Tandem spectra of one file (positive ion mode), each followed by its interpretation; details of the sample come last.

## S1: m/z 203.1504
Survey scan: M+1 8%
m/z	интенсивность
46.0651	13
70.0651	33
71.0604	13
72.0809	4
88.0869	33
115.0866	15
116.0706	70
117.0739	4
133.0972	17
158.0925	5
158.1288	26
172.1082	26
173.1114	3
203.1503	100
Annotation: Precursor loses CH5N to 172.1082, CH3NO to 158.1288. Assigned ions: 116.0706 C5H10NO2+, 88.0869 C3H10N3+. [M+H]+ of C8H18N4O2; best candidate, uncertain: Symmetric dimethylarginine, CN=C(NC)NCCCC(N)C(=O)O. Class: Carboxylic acids and derivatives. (p = 0.52). Observed at 0.8 min. CE 35.
Ranked candidates for C8H18N4O2 [M+H]+: Symmetric dimethylarginine, CN=C(NC)NCCCC(N)C(=O)O (0.52); N,N-dimethylarginine, [H]N=C(NCCCC(N)C(=O)O)N(C)C (0.12); something else (0.36)

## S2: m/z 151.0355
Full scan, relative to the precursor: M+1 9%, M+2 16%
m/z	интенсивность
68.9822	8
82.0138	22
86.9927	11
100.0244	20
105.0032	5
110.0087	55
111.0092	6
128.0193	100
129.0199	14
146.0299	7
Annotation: Reads as magnesium adduct ion (MgC5H7N2O2+). (p = 0.79). Observed at 0.7 min. CE 35.

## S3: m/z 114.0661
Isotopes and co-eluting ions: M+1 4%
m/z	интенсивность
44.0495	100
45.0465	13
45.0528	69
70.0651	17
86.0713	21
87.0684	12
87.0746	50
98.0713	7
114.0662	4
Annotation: Precursor loses CO to 86.0713. Fragments: 86.0713 C3H8N3+, 44.0495 C2H6N+. Composition C4H8N3O+; not identified further. Possibly formed in the source. Some main peaks are unassigned, so the spectrum may be mixed. Observed at 0.8 min. CE 35.

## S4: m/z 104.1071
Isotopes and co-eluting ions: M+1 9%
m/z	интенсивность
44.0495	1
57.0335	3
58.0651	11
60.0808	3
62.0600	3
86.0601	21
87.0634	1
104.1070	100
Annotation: Precursor loses C3H6 to 62.0600, C2H6O to 58.0651. Composition C5H14NO+; not identified further. Observed at 0.8 min. CE 35.

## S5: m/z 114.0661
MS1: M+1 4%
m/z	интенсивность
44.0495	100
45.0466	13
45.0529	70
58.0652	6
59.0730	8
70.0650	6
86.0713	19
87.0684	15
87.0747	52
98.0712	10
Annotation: Precursor loses CO to 86.0713. Peaks explained: 86.0713 C3H8N3+, 58.0652 C3H8N+, 44.0495 C2H6N+. Composition C4H8N3O+; not identified further. Possibly formed in the source. Some main peaks are unassigned, so the spectrum may be mixed. Observed at 0.9 min. CE 35.

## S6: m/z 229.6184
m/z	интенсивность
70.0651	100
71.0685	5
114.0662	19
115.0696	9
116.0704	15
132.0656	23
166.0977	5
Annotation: Not annotated. Observed at 0.9 min. CE 35.

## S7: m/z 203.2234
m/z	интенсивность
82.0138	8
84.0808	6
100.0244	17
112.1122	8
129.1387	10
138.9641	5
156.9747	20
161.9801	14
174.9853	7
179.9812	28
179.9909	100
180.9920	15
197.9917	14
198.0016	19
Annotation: Assigned ions: 129.1387 C7H17N2+, 84.0808 C5H10N+. Composition C10H27N4+; not identified further. Some main peaks are unassigned, so the spectrum may be mixed. The spectrum may be mixed. Observed at 0.7 min. CE 35.

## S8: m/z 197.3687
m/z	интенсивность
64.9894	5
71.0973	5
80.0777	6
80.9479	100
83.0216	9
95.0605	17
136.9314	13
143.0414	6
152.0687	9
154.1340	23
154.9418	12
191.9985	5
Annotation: No annotation. Observed at 0.8 min. CE 35.

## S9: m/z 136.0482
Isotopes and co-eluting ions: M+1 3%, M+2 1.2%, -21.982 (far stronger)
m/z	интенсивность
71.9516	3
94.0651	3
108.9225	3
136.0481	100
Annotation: Composition C4H7N3NaO+; not identified further. This ion alone may not settle the call. Observed at 0.8 min. CE 35.

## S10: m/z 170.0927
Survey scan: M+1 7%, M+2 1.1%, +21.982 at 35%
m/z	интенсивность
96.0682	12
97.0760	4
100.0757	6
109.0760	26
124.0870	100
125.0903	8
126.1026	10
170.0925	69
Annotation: Precursor loses CO2 to 126.1026, CH2O2 to 124.0870. [M+H]+ of C7H11N3O2; best candidate, uncertain: 3-methylhistidine, Cn1cncc1CC(N)C(=O)O. Class: Carboxylic acids and derivatives. (p = 0.58). Observed at 0.8 min. CE 35.
Ranked candidates for C7H11N3O2 [M+H]+: 3-methylhistidine, Cn1cncc1CC(N)C(=O)O (0.58); 1-Methyl-L-histidine, Cn1cnc(CC(N)C(=O)O)c1 (0.19); something else (0.23)

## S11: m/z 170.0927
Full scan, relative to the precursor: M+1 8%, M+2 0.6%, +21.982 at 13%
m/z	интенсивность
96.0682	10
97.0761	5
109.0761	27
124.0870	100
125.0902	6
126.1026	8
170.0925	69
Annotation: Precursor loses CH2O2 to 124.0870. [M+H]+ of C7H11N3O2; best candidate, uncertain: 3-methylhistidine, Cn1cncc1CC(N)C(=O)O. Class: Carboxylic acids and derivatives. (p = 0.58). Observed at 0.8 min. CE 35.
Ranked candidates for C7H11N3O2 [M+H]+: 3-methylhistidine, Cn1cncc1CC(N)C(=O)O (0.58); 1-Methyl-L-histidine, Cn1cnc(CC(N)C(=O)O)c1 (0.19); something else (0.23)

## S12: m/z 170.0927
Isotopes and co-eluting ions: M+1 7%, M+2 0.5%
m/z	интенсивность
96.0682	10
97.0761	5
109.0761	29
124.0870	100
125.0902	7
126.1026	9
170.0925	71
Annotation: Precursor loses CH2O2 to 124.0870. Fragments: 126.1026 C6H12N3+, 124.0870 C6H10N3+, 109.0761 C6H9N2+, 97.0761 C5H9N2+. [M+H]+ of C7H11N3O2; best candidate, uncertain: 3-methylhistidine, Cn1cncc1CC(N)C(=O)O. Class: Carboxylic acids and derivatives. (p = 0.58). Observed at 0.8 min. CE 35.
Ranked candidates for C7H11N3O2 [M+H]+: 3-methylhistidine, Cn1cncc1CC(N)C(=O)O (0.58); 1-Methyl-L-histidine, Cn1cnc(CC(N)C(=O)O)c1 (0.19); something else (0.23)

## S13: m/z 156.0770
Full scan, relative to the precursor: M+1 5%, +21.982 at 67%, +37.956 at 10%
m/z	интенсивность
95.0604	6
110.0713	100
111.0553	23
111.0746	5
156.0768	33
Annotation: Precursor loses CH3NO to 111.0553, CH2O2 to 110.0713. Assigned ions: 111.0553 C5H7N2O+, 110.0713 C5H8N3+, 95.0604 C5H7N2+. Likely histidine, NC(Cc1c[nH]cn1)C(=O)O (C6H9N3O2, [M+H]+). Class: Carboxylic acids and derivatives. (p = 0.89). Observed at 0.8 min. CE 35.
Ranked candidates for C6H9N3O2 [M+H]+: histidine, NC(Cc1c[nH]cn1)C(=O)O (0.89); something else (0.11)

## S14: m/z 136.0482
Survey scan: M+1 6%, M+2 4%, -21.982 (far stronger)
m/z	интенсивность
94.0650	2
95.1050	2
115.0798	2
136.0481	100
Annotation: Composition C4H7N3NaO+; not identified further. This ion alone may not settle the call. Observed at 0.8 min. CE 35.

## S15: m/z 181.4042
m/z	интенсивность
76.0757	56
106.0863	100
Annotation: Unassigned. Observed at 0.8 min. CE 35.

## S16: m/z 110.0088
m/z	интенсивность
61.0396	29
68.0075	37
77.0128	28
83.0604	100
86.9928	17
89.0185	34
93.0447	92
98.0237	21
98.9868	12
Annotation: No annotation. The spectrum may be mixed. Observed at 0.8 min. CE 35.

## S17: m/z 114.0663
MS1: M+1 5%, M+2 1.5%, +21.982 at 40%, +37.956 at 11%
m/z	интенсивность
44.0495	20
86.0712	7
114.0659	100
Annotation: Precursor loses CO to 86.0712. Likely formula C4H7N3O ([M+H]+, ion C4H8N3O+). (p = 0.89). Observed at 0.8 min. CE 35.
Ranked candidates for C4H7N3O [M+H]+: Creatinine, Cn1cc(O)nc1N (0.13); something else (0.87)

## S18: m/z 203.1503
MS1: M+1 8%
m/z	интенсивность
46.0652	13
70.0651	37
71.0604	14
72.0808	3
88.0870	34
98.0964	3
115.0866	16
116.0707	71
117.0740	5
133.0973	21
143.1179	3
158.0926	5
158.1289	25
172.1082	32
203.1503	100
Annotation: Precursor loses CH5N to 172.1082, CH3NO to 158.1289. [M+H]+ of C8H18N4O2; best candidate, uncertain: Symmetric dimethylarginine, CN=C(NC)NCCCC(N)C(=O)O. Class: Carboxylic acids and derivatives. (p = 0.52). Observed at 0.9 min. CE 35.
Ranked candidates for C8H18N4O2 [M+H]+: Symmetric dimethylarginine, CN=C(NC)NCCCC(N)C(=O)O (0.52); N,N-dimethylarginine, [H]N=C(NCCCC(N)C(=O)O)N(C)C (0.12); something else (0.36)

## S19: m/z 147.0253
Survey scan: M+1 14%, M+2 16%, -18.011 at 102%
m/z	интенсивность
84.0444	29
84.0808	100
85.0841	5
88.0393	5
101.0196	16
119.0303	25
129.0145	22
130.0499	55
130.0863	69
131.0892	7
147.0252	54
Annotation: Precursor loses H2O to 129.0145, CO to 119.0303, CH2O2 to 101.0196. Observed at 0.7 min. CE 35.

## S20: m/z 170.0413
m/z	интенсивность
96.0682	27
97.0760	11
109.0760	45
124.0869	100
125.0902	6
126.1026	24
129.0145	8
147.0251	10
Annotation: Reads as magnesium adduct ion (MgC4H8N3O3+). This scan alone may not settle the call. (p = 0.77) The spectrum may be mixed. Observed at 0.7 min. CE 35.

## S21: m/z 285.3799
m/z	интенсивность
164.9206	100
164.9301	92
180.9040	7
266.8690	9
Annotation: Likely inorganic or metal-containing ion. (p = 0.80). Observed at 0.8 min. CE 35.

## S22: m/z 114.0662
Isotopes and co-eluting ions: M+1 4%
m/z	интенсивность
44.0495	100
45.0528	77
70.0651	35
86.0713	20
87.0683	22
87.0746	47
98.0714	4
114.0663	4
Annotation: Precursor loses CO to 86.0713. [M+H]+ of C4H7N3O; a weak lead is Creatinine, CN1CC(=O)NC1=N or something close to it. Observed at 0.8 min. CE 35.

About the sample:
MS platform: Thermo Orbitrap Exploris 480
Run type: pooled QC
Sample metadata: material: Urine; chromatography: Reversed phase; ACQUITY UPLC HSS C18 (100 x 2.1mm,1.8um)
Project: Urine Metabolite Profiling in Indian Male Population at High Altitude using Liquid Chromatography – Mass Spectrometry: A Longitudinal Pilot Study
